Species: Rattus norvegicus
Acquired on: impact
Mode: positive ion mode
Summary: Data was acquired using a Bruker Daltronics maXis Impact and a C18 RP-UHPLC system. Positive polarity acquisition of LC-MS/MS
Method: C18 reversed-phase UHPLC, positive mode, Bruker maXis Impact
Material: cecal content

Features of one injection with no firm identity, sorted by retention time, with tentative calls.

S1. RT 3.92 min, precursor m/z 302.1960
83.0502 (13), 84.0813 (34) C5H10N+, 100.0752 (54) C5H10NO+, 101.0595 (16) C5H9O2+, 110.0695 (19), 112.0752 (93) C6H10NO+, 113.0758 (13), 121.1005 (24) C9H13+, 139.1113 (16) C9H15O+, 140.0701 (59) C7H10NO2+, 149.0950 (26) C10H13O+, 156.0807 (13) C11H10N+, 156.1017 (15) C8H14NO2+, 159.0911 (20), 166.1217 (23) C10H16NO+, 184.1337 (59), 200.1062 (22) C13H14NO+, 238.1783 (57) C14H24NO2+ loss of CH2O2 + H2O, 266.1747 (69) C15H24NO3+ loss of 2 H2O, 267.1794 (13), 300.1612 (26), 302.1947 (100) precursor
Assignment: Likely formula C15H27NO5 ([M+H]+, ion C15H28NO5+). (p = 0.84)

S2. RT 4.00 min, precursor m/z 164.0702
79.0555 (6), 91.0538 (29) C7H7+ loss of C2H3NO2, 92.0558 (8), 93.0566 (12) C6H7N+•, 94.0649 (35) C6H8N+ loss of C3H2O2, 95.0526 (8), 104.0492 (20) C7H6N+ loss of C2H4O2, 105.0443 (14), 108.0799 (6) C7H10N+ loss of C2O2, 110.0595 (6) C6H8NO+ loss of C3H2O, 116.0471 (6), 117.0295 (5), 117.0578 (6), 118.0645 (39) C8H8N+ loss of CH2O2, 119.0474 (18), 122.0585 (86), 123.0633 (13), 128.0491 (6) C9H6N+ loss of 2 H2O, 134.0608 (7), 136.0723 (9), 146.0587 (19) C9H8NO+ loss of H2O, 164.0700 (100) precursor
Assignment: Likely formula C9H9NO2 ([M+H]+, ion C9H10NO2+). (p = 0.97).
Structure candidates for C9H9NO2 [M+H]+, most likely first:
- O=C1CCc2cccc(O)c2N1, p=0.25
- 5-hydroxy-3,4-dihydro-2(1h)-quinolinone, O=C1CCc2c(O)cccc2N1, p=0.11
- O=C1CCc2cc(O)ccc2N1, p=0.06
- something else, p=0.58

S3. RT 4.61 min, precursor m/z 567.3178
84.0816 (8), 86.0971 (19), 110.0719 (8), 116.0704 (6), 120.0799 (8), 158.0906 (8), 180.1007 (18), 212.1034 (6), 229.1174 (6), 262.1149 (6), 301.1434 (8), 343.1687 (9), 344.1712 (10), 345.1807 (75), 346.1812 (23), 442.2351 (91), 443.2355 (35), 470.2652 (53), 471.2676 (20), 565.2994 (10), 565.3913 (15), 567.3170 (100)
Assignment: Fragments with one fitting formula: 120.0799 C8H10N+, 116.0704 C5H10NO2+.

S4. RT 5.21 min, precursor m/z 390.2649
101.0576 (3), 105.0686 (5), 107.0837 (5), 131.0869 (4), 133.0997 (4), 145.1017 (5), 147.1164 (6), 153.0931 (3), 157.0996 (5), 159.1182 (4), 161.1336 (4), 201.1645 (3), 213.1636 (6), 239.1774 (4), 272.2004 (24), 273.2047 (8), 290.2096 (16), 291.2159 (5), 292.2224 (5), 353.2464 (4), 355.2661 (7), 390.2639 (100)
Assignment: Tentative composition C23H36NO4+.

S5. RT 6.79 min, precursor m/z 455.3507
109.1018 (29), 119.0845 (29) C9H11+, 133.1005 (24) C10H13+, 135.1171 (29) C10H15+, 147.1169 (39) C11H15+, 159.1145 (39), 161.1313 (42) C12H17+, 163.1463 (29), 173.1324 (25) C13H17+, 175.1480 (29) C13H19+, 177.1632 (24) C13H21+, 187.1477 (46) C14H19+, 189.1628 (44) C14H21+, 191.1799 (34) C14H23+, 201.1621 (49) C15H21+, 233.1535 (36) C15H21O2+, 247.1685 (28) C16H23O2+, 357.2808 (100), 358.2819 (30), 415.2820 (64), 431.2514 (26), 449.2560 (33)
Assignment: The ion is C30H47O3+. (p = 0.99)

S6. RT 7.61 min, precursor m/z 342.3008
82.0650 (3), 252.2686 (12) C17H34N+ loss of C3H6O3, 264.2682 (100) C18H34N+ loss of C2H6O3, 265.2710 (15), 282.2798 (5)
Assignment: Probably Cer 20:1;O2, C20H39NO3, as [M+H]+. (p = 0.80)

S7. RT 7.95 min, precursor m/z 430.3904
173.1326 (4), 311.2274 (4), 311.2942 (100) C20H39O2+, 312.2982 (27), 313.2993 (4), 430.3868 (8) precursor
Assignment: Tentatively bis(2-hydroxyethyl)-methyl-(2-octadecanoyloxyethyl)azanium, CCCCCCCCCCCCCCCCCC(=O)OCC[N+](C)(CCO)CCO or a related isomer (C25H52NO4, [M]+). (p = 0.61).
Structure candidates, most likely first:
- bis(2-hydroxyethyl)-methyl-(2-octadecanoyloxyethyl)azanium, CCCCCCCCCCCCCCCCCC(=O)OCC[N+](C)(CCO)CCO as [M]+, p=0.61
- 2-(2-prop-2-enoxyethoxy)ethyl octadecanoate, C=CCOCCOCCOC(=O)CCCCCCCCCCCCCCCCC as [M+NH4]+, p=0.04
- 2-[2-[2-(methylamino)ethoxy]ethoxy]ethyl octadecanoate, CCCCCCCCCCCCCCCCCC(=O)OCCOCCOCCNC as [M+H]+, p=0.03
- something else, p=0.32

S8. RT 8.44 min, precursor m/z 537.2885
142.0262 (5), 282.2776 (9), 437.2705 (6), 493.3257 (5), 508.2441 (4) C31H32N4O3+•, 509.2898 (35) C32H37N4O2+ loss of CO, 510.2890 (10), 513.3248 (5), 522.2590 (6) C32H34N4O3+•, 537.2860 (100) precursor
Assignment: Tentative composition C33H37N4O3+. (p = 0.51).
Structure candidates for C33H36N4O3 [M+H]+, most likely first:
- C=Cc1c2[nH]c(c1C)C=C1NC(=C3CC(=O)OC(=O)c4c3[nH]c(c4C)C=c3[nH]c(c(C)c3CC)=C2)C(CC)C1C, p=0.10
- C=CC1=C(C)C2=CC3=NC(C4C(=O)OC(=O)c5c4[nH]c(c5C)C=c4[nH]c(c(C)c4CC)=CC1=N2)C(CCC)C3C, p=0.07
- C=Cc1c(C)c2cc3nc(c(C)c4nc(cc5[nH]c(cc1[nH]2)c(C)c5CC)C(C)=C4)C(CCC(=O)OC=O)C3C, p=0.05
- something else, p=0.78

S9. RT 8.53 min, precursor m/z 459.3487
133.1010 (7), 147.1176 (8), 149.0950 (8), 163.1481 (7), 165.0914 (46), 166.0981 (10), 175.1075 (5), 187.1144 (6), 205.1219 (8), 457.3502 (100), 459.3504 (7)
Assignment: Tentative composition C29H47O4+. A better scan would help confirm this. Some main peaks are unassigned, so the spectrum may be mixed.
